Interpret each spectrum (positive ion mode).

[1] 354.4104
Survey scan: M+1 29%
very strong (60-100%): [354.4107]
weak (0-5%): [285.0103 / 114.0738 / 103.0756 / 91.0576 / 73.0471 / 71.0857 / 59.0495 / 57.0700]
Likely siloxane background ion. (p = 0.95). tR 7.3 min. CE 30.

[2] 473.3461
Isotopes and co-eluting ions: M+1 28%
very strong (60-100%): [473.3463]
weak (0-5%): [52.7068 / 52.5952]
Ion formula C24H50NaO7+; adduct and structure open. This ion alone may not settle the call. tR 7.3 min. CE 30.

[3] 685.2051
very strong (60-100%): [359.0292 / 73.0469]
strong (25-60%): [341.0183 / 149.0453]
Likely siloxane background ion. A better scan would help confirm this. (p = 0.93) The spectrum may be mixed. tR 7.4 min. CE 30.

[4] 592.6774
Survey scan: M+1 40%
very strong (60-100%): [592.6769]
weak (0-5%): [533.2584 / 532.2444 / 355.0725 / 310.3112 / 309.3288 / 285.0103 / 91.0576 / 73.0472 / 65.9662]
Likely siloxane background ion. A better scan would help confirm this. (p = 0.93). tR 7.3 min. CE 30.

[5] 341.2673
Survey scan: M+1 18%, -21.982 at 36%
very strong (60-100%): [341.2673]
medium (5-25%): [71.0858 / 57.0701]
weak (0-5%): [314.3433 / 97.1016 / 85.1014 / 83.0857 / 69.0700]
Ion formula probably C18H38NaO4+. (p = 0.68). tR 7.3 min. CE 30.
Peak assignments: 57.0701 C4H9+; 69.0700 C5H9+; 71.0858 C5H11+; 83.0857 C6H11+; 85.1014 C6H13+; 97.1016 C7H13+; 341.2673 precursor
Structure candidates for C18H38O4 [M+Na]+, most likely first: 0.19 Triethylene Glycol Monododecyl Ether, CCCCCCCCCCCCOCCOCCOCCO; 0.04 1-O-(2R-hydroxy-pentadecyl)-glycerol, CCCCCCCCCCCCCC(O)COCC(O)CO; 0.77 not listed

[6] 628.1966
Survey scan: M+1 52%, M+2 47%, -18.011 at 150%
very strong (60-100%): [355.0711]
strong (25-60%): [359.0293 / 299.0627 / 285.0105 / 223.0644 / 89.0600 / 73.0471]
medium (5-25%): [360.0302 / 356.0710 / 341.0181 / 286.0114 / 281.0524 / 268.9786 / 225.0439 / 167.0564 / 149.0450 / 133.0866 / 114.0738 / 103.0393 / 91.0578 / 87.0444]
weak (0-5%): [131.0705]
Likely siloxane background ion. (p = 0.95). tR 7.3 min. CE 30.

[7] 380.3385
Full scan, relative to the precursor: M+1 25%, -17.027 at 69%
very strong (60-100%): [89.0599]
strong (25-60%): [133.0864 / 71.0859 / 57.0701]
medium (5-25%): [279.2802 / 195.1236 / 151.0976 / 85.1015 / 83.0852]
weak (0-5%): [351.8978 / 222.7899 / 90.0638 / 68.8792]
[M+NH4]+ of C20H42O5; probably 3,6,9,12-Tetraoxatetracosan-1-ol, CCCCCCCCCCCCOCCOCCOCCOCCO or a near isomer. Likely class: Organooxygen compounds. (p = 0.80). tR 7.3 min. CE 30.
Peak assignments: 57.0701 C4H9+; 71.0859 C5H11+; 83.0852 C6H11+; 85.1015 C6H13+; 151.0976 C6H15O4+; 195.1236 C8H19O5+
Structure candidates for C20H42O5 [M+NH4]+, most likely first: 0.80 3,6,9,12-Tetraoxatetracosan-1-ol, CCCCCCCCCCCCOCCOCCOCCOCCO; 0.05 2-[2-[2-[2-(5-methylundecoxy)ethoxy]ethoxy]ethoxy]ethanol, CCCCCCC(C)CCCCOCCOCCOCCOCCO; 0.15 not listed

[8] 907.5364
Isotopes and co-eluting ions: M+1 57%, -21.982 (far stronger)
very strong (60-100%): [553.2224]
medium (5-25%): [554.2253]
Ion formula probably C55H72N4NaO6+. (p = 0.51). tR 7.4 min. CE 30.
Peak assignments: 553.2224 C33H30N4NaO3+
Structure candidates for C55H72N4O6 [M+Na]+, most likely first: 0.13 Pheophytin-b, C=Cc1c(C)c2cc3nc(c4c5[nH]c(cc6nc(cc1[nH]2)C(C=O)=C6CC)c(C)c5C(=O)C4C(=O)OC)C(CCC(=O)OCC=C(C)CCCC(C)CCCC(C)CCCC(C)C)C3C; 0.87 not listed

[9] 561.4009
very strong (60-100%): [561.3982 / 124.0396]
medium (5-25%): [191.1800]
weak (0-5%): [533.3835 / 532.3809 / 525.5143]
Ion formula probably C28H58NaO9+. This ion alone may not settle the call. tR 7.3 min. CE 30.

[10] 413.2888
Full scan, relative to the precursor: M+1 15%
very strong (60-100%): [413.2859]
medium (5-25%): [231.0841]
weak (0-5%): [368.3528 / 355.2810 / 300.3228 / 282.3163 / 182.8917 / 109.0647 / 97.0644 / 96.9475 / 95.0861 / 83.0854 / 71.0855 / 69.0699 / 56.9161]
By mass alone: 109.0647 C7H9O+, 95.0861 C7H11+, 83.0854 C6H11+, 71.0855 C5H11+, 69.0699 C5H9+. tR 7.4 min. CE 30.

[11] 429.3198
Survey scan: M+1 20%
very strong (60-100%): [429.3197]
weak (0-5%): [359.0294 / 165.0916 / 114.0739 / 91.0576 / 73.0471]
Ion formula C22H46NaO6+; adduct and structure open. This ion alone may not settle the call. tR 7.3 min. CE 30.

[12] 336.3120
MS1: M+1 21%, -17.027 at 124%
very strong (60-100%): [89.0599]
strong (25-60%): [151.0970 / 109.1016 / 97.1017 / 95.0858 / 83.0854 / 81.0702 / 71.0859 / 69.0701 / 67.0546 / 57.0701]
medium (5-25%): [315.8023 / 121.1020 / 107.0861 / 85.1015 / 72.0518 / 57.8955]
Tentatively Triethylene Glycol Monododecyl Ether, CCCCCCCCCCCCOCCOCCOCCO or a related isomer (C18H38O4, [M+NH4]+). Likely class: Organooxygen compounds. This ion alone may not settle the call. (p = 0.68). tR 7.4 min. CE 30.
Peak assignments: 57.0701 C4H9+; 67.0546 C5H7+; 69.0701 C5H9+; 71.0859 C5H11+; 81.0702 C6H9+; 83.0854 C6H11+; 85.1015 C6H13+; 95.0858 C7H11+; 97.1017 C7H13+; 107.0861 C8H11+; 109.1016 C8H13+; 121.1020 C9H13+; 151.0970 C6H15O4+

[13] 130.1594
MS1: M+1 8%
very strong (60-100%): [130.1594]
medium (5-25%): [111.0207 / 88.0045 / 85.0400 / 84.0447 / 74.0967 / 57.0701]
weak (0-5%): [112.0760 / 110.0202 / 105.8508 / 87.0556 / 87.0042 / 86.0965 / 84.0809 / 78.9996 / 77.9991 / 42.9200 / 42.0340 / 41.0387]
Ion formula C8H20N+; adduct and structure open. tR 7.3 min. CE 30.

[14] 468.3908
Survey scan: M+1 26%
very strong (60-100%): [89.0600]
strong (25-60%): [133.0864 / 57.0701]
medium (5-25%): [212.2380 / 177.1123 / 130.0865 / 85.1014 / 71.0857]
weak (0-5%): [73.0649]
Tentatively Hexaethylene glycol monododecyl ether, CCCCCCCCCCCCOCCOCCOCCOCCOCCOCCO or a related isomer (C24H50O7, [M+NH4]+). (p = 0.56). tR 7.3 min. CE 30.
Peak assignments: 57.0701 C4H9+; 71.0857 C5H11+; 73.0649 C4H9O+; 85.1014 C6H13+; 212.2380 C14H30N+
Structure candidates for C24H50O7 [M+NH4]+, most likely first: 0.56 Hexaethylene glycol monododecyl ether, CCCCCCCCCCCCOCCOCCOCCOCCOCCOCCO; 0.44 not listed

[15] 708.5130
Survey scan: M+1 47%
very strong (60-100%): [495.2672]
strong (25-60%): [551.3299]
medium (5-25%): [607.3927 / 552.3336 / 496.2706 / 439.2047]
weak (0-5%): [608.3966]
Formula candidates: C44H71NO4P+ (score 0.32, explains 62%). tR 7.4 min. CE 30.

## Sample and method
Instrument: Thermo Orbitrap Exploris 120
Sample: material: sterilized milk culture; method: positive ion mode; treatment: thermophilic isolate inoculated, 55 C for 48 hours; strain: isolate GR1; group: thermophile; chromatography: Reversed phase; ACQUITY UPLC HSS T3 (150 x 2.1mm,1.8um)
Project: Community structure and metabolite profiles of psychrophiles and thermophiles in bovine raw milk from arid inland areas
